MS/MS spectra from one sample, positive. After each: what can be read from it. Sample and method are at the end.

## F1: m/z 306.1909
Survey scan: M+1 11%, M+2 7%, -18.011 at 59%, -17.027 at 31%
58.349 | 27 / 77.788 | 34 / 97.065 | 30 "C6H9O+" / 113.060 | 100 "C6H9O2+ (C8H19NO4 lost)" /
124.834 | 29
Call: Best ion formula, uncertain: C14H28NO6+. Estimated probability 0.90. It comes off at 2 s. Energy setting: 30.

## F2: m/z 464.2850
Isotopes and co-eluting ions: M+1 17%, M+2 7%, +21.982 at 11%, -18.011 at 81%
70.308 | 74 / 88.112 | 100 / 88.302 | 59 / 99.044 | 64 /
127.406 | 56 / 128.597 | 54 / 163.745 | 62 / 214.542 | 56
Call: Best ion formula, uncertain: C22H42NO9+. Another ion of the same compound would help confirm this. Much of the strong signal is not assigned to this ion. It comes off at 3 s. Energy setting: 30.

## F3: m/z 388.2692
88.112 | 100 "C5H14N+" / 91.535 | 17 / 161.611 | 17 / 172.348 | 23
Call: Best ion formula, uncertain: C20H38NO6+. A better scan would help confirm this. Estimated probability 0.74. The spectrum may be mixed. It comes off at 3 s. Energy setting: 30.

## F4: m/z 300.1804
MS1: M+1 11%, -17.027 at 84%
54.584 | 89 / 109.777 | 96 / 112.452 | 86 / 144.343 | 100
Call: Best ion formula, uncertain: C15H26NO5+. A better scan would help confirm this. Much of the strong signal is not assigned to this ion. It comes off at 3 s. Energy setting: 30.

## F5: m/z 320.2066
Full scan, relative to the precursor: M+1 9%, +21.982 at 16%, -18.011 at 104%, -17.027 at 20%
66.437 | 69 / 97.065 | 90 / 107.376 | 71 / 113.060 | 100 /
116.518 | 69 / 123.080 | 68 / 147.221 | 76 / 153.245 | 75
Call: Ion formula C15H30NO6+; adduct and structure open. Much of the strong signal is not assigned to this ion. It comes off at 3 s. Energy setting: 30.

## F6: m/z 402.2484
70.061 | 41 / 88.112 | 100 "C5H14N+" / 99.044 | 44 "C5H7O2+" / 102.128 | 47 "C6H16N+" /
264.941 | 46 / 277.276 | 30 / 284.006 | 38 / 373.397 | 34
Call: Best ion formula, uncertain: C20H36NO7+. Another ion of the same compound would help confirm this. Estimated probability 0.66. The spectrum may be mixed. It comes off at 3 s. Energy setting: 30.

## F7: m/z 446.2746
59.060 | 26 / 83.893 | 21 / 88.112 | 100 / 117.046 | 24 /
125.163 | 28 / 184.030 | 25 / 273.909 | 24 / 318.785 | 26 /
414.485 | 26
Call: Best ion formula, uncertain: C22H40NO8+. A better scan would help confirm this. Much of the strong signal is not assigned to this ion. The spectrum may be mixed. It comes off at 3 s. Energy setting: 30.

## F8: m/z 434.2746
50.548 | 42 / 59.060 | 57 / 74.097 | 46 "C4H12N+" / 88.112 | 100 "C5H14N+"
Call: Best ion formula, uncertain: C21H40NO8+. A better scan would help confirm this. Estimated probability 0.80. The spectrum may be mixed. It comes off at 3 s. Energy setting: 30.

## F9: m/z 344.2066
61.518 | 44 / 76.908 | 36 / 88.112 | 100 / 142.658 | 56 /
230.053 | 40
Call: Best ion formula, uncertain: C17H30NO6+. A better scan would help confirm this. Much of the strong signal is not assigned to this ion. The spectrum may be mixed. It comes off at 3 s. Energy setting: 30.

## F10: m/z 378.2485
55.054 | 31 "C4H7+" / 57.033 | 82 "C3H5O+" / 59.049 | 43 "C3H7O+" / 59.060 | 37 /
65.985 | 28 / 71.049 | 31 "C4H7O+" / 85.065 | 43 "C5H9O+" / 97.065 | 82 "C6H9O+" /
99.044 | 100 "C5H7O2+" / 105.873 | 30 / 113.060 | 41 "C6H9O2+" / 115.076 | 33 "C6H11O2+" /
141.091 | 37 "C8H13O2+" / 257.276 | 28 / 324.699 | 31
Call: Ion formula C18H36NO7+; adduct and structure open. A better scan would help confirm this. Estimated probability 0.94. The spectrum may be mixed. It comes off at 3 s. Energy setting: 30.

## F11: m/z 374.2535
74.097 | 50 "C4H12N+" / 87.861 | 40 / 88.112 | 100 "C5H14N+" / 97.065 | 57 "C6H9O+" /
123.081 | 53 "C8H11O+"
Call: Best ion formula, uncertain: C19H36NO6+. Estimated probability 0.90. The spectrum may be mixed. It comes off at 3 s. Energy setting: 30.

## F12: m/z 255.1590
95.111 | 75 / 111.044 | 100 "C6H7O2+ (C8H16O2 lost)" / 123.081 | 82 "C8H11O+ (C6H12O3 lost)" / 151.936 | 70 /
162.124 | 79 / 167.107 | 70 "C10H15O2+ (C4H8O2 lost)" / 191.180 | 89
Call: Best ion formula, uncertain: C14H23O4+. A better scan would help confirm this. Estimated probability 0.88. The spectrum may be mixed. It comes off at 3 s. Energy setting: 30.

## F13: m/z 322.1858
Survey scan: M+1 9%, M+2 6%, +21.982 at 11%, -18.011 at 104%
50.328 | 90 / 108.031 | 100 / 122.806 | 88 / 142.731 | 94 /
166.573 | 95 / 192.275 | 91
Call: Ion formula C14H28NO7+; adduct and structure open. A better scan would help confirm this. Much of the strong signal is not assigned to this ion. It comes off at 3 s. Energy setting: 30.

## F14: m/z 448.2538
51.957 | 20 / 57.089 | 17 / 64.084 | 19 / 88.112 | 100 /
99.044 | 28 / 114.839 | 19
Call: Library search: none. Formula: undetermined. Fragments with one fitting formula: 99.044 C5H7O2+, 88.112 C5H14N+. The spectrum may be mixed. It comes off at 4 s. Energy setting: 30.

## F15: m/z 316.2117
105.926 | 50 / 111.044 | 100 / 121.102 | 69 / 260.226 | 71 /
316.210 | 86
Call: Best ion formula, uncertain: C16H30NO5+. The spectrum may be mixed. It comes off at 4 s. Energy setting: 30.

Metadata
Mass spectrometer: Thermo Orbitrap ID-X Tribrid
Study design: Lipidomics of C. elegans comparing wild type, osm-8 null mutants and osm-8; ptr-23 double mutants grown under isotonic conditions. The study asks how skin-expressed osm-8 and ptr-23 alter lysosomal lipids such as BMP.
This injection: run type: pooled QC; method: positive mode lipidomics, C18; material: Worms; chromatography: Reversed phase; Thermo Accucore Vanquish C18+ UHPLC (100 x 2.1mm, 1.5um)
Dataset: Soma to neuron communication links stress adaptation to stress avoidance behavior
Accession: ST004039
